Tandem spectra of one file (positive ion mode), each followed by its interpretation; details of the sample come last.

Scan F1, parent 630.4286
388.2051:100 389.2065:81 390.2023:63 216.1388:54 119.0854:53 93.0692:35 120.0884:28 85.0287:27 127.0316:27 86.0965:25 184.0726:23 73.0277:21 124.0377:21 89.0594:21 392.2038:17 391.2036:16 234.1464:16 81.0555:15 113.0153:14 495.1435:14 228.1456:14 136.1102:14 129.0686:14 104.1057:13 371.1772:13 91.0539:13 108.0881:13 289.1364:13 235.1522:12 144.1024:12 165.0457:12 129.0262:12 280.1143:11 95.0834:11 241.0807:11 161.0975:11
By mass alone: 144.1024 C7H14NO2+, 119.0854 C9H11+, 93.0692 C7H9+, 91.0539 C7H7+, 89.0594 C4H9O2+, 86.0965 C5H12N+, 85.0287 C4H5O2+, 73.0277 C3H5O2+. Retention 371 s.

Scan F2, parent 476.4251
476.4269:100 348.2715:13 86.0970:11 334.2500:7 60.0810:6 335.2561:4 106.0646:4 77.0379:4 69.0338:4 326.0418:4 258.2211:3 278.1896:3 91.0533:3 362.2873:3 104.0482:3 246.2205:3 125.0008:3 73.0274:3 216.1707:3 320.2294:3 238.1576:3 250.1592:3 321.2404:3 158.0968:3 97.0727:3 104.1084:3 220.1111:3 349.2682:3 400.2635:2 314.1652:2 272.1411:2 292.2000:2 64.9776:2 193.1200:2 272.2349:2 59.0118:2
By mass alone: 158.0968 C11H12N+, 106.0646 C7H8N+, 91.0533 C7H7+, 86.0970 C5H12N+, 77.0379 C6H5+, 69.0338 C4H5O+, 60.0810 C3H10N+, 59.0118 C2H3O2+. Retention 384 s.

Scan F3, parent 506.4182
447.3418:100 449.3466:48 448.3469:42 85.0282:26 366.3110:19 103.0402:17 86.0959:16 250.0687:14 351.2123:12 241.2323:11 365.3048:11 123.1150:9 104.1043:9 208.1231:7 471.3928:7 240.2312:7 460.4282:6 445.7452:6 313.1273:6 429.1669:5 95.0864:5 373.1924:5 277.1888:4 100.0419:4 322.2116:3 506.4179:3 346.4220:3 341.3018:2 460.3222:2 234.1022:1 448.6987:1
A weak lead: CAR 22:0, C29H57NO4, [M+Na]+. This ion alone may not settle the call. Estimated probability 0.69. Retention 393 s.
Peak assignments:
506.4179 C29H57NNaO4+ precursor
447.3418 C26H48NaO4+ (C3H9N lost)
365.3048 C23H41O3+
240.2312 C15H30NO+
95.0864 C7H11+
86.0959 C5H12N+
85.0282 C4H5O2+

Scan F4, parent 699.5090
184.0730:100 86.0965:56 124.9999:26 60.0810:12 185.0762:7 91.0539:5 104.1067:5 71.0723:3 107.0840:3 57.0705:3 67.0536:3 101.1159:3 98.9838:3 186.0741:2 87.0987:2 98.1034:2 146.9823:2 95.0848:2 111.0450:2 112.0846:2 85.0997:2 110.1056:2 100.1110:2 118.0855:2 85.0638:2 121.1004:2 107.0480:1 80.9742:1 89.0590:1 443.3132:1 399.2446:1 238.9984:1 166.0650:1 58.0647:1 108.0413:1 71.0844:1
Probably LPC 30:5, C38H68NO7P, as [M+NH4]+. This scan alone may not settle the call. Estimated probability 0.72. Retention 406 s.
Peak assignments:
124.9999 C2H6O4P+
104.1067 C5H14NO+
91.0539 C7H7+
86.0965 C5H12N+
60.0810 C3H10N+

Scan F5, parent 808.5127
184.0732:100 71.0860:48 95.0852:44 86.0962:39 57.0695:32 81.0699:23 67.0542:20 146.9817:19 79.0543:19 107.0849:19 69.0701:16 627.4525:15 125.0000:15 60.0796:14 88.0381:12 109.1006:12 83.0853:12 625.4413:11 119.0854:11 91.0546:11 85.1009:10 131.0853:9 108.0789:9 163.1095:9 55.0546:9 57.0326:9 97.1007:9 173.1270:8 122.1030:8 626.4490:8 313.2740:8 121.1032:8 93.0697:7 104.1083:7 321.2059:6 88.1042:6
Probably PS 38:6, C44H74NO10P, as [M+H]+. Estimated probability 0.75. Retention 409 s.
Peak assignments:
627.4525 C39H64O4P+
625.4413 C32H66O9P+
321.2059 C19H29O4+
313.2740 C19H37O3+
131.0853 C10H11+
125.0000 C2H6O4P+
119.0854 C9H11+
109.1006 C8H13+
107.0849 C8H11+
97.1007 C7H13+
95.0852 C7H11+
93.0697 C7H9+
91.0546 C7H7+
86.0962 C5H12N+
85.1009 C6H13+
83.0853 C6H11+
81.0699 C6H9+
79.0543 C6H7+
71.0860 C5H11+
69.0701 C5H9+
67.0542 C5H7+
57.0695 C4H9+
57.0326 C3H5O+
55.0546 C4H7+

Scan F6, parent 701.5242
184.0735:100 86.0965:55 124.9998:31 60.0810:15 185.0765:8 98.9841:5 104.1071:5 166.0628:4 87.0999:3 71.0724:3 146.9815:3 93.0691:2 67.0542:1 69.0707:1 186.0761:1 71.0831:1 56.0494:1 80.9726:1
A weak lead: PC O-30:4, C38H70NO7P, [M+NH4]+. Estimated probability 0.63. Retention 438 s.
Peak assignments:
124.9998 C2H6O4P+
104.1071 C5H14NO+
98.9841 H4O4P+
86.0965 C5H12N+
60.0810 C3H10N+

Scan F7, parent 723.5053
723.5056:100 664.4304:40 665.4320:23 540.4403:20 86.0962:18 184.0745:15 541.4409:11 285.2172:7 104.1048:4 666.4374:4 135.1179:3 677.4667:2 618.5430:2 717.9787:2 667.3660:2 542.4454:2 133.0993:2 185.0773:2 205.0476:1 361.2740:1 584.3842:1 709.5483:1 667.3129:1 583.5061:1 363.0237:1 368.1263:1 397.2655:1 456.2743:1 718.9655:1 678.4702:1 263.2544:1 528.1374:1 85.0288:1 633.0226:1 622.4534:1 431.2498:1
A weak lead: SM 33:3;O3, C38H73N2O7P, [M+Na]+. Estimated probability 0.68. Retention 438 s.
Peak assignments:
723.5056 C38H73N2NaO7P+ precursor
664.4304 C35H64NNaO7P+ (C3H9N lost)
618.5430 C37H73NNaO4+
86.0962 C5H12N+

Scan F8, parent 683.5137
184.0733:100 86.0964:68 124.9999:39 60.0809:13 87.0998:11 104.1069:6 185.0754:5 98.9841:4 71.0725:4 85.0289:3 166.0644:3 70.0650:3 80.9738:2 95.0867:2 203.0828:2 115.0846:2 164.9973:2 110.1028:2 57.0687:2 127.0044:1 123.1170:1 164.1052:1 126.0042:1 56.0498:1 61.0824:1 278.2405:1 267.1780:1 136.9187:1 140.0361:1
A weak lead: SM 33:4;O2, C38H71N2O6P, [M+H]+. Estimated probability 0.65. Retention 443 s.
Peak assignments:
124.9999 C2H6O4P+
104.1069 C5H14NO+
98.9841 H4O4P+
86.0964 C5H12N+
60.0809 C3H10N+

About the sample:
Sample origin: Tunicata
Acquired on: 6545 Q-TOF LC/MS
Preparation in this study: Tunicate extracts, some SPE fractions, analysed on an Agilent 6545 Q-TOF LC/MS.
Material: tunicate
Method: Agilent 6545 Q-TOF LC/MS
Title: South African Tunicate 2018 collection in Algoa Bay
